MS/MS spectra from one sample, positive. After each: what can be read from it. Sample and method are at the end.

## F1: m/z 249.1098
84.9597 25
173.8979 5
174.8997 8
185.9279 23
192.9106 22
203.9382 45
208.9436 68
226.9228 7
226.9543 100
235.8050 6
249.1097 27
Reads as inorganic or metal-containing ion. (p = 0.80). RT = 1.4 min

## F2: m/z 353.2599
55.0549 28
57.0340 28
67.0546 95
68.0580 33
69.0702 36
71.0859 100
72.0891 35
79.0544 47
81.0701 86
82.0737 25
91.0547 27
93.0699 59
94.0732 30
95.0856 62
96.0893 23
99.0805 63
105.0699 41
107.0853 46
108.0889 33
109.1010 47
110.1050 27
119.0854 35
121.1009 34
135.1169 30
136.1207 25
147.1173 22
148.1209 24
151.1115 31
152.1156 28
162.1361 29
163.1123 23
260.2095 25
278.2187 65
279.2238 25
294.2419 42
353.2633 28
By mass alone: 163.1123 C11H15O+, 151.1115 C10H15O+, 147.1173 C11H15+, 135.1169 C10H15+, 121.1009 C9H13+, 119.0854 C9H11+, 109.1010 C8H13+, 107.0853 C8H11+, 105.0699 C8H9+, 99.0805 C6H11O+, 95.0856 C7H11+, 93.0699 C7H9+, 91.0547 C7H7+, 81.0701 C6H9+, 79.0544 C6H7+, 71.0859 C5H11+, 69.0702 C5H9+, 67.0546 C5H7+, 57.0340 C3H5O+. No confident formula. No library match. RT = 5.2 min

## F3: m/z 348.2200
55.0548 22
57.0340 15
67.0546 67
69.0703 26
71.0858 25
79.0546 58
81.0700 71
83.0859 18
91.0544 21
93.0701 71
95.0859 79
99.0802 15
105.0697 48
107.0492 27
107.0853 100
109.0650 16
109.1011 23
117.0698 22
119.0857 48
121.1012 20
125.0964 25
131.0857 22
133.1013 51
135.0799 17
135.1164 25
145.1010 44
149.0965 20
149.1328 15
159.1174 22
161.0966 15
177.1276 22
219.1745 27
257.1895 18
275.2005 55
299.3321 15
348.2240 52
Tentative formulas, best first: C17H34NO4S+, score 0.62; C20H31ClN3+, score 0.11. The first would be C17H33NO4S as [M+H]+. Under C17H34NO4S+: peaks explained: 219.1745 C15H23O+, 177.1276 C12H17O+, 161.0966 C11H13O+, 159.1174 C12H15+, 149.1328 C11H17+, 149.0965 C10H13O+, 145.1010 C11H13+, 135.1164 C10H15+, 135.0799 C9H11O+, 133.1013 C10H13+, 131.0857 C10H11+, 125.0964 C8H13O+, 121.1012 C9H13+, 119.0857 C9H11+, 117.0698 C9H9+, 109.1011 C8H13+, 109.0650 C7H9O+, 107.0853 C8H11+, 107.0492 C7H7O+, 105.0697 C8H9+, 99.0802 C6H11O+, 95.0859 C7H11+, 93.0701 C7H9+, 91.0544 C7H7+, 83.0859 C6H11+, 81.0700 C6H9+, 79.0546 C6H7+, 71.0858 C5H11+, 69.0703 C5H9+, 67.0546 C5H7+, 57.0340 C3H5O+, 55.0548 C4H7+. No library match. RT = 5.7 min

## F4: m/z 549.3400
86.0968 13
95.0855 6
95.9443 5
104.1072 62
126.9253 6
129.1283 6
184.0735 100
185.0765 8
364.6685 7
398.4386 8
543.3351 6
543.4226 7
By mass alone: 104.1072 C5H14NO+, 95.0855 C7H11+, 86.0968 C5H12N+. No confident formula. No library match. RT = 6.5 min

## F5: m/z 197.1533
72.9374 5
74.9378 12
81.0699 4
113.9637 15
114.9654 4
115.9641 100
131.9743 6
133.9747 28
Tentative composition C12H21O2+. Much of the strong signal is not assigned to this ion. RT = 7.3 min

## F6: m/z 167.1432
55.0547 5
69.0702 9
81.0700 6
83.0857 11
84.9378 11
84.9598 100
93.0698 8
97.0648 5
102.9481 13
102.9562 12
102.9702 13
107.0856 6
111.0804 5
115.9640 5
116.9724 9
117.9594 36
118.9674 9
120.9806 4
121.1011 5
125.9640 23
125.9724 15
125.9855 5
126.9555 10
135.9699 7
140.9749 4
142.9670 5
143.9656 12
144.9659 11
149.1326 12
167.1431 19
Ion formula C11H19O+; adduct and structure open. A better scan would help confirm this. Much of the strong signal is not assigned to this ion. RT = 7.4 min

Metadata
Organism: Mus musculus
Instrument: Q Exactive
This injection: sex: female; method: C18 reverse phase, positive ESI, Q Exactive; extract: methanol-water (1:1)
Data set: ABX 3D Mouse Plates 17-21
